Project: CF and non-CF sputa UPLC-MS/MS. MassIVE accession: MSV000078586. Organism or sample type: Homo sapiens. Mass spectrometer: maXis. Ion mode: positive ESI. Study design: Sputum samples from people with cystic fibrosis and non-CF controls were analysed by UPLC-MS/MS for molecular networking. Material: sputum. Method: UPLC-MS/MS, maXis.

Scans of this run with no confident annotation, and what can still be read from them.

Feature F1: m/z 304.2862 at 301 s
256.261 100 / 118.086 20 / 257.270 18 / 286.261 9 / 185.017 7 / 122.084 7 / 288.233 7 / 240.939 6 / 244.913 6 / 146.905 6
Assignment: Ion formula C17H38NO3+; adduct and structure open. This scan alone may not settle the call.

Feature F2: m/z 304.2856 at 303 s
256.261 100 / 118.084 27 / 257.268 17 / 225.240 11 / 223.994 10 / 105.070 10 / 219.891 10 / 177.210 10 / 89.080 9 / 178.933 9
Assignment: Ion formula C17H38NO3+; adduct and structure open. This scan alone may not settle the call.

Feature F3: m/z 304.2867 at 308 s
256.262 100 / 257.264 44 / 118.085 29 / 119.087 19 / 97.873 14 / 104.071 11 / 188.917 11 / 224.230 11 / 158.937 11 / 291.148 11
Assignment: Ion formula C17H38NO3+; adduct and structure open. This scan alone may not settle the call. Some main peaks are unassigned, so the spectrum may be mixed.
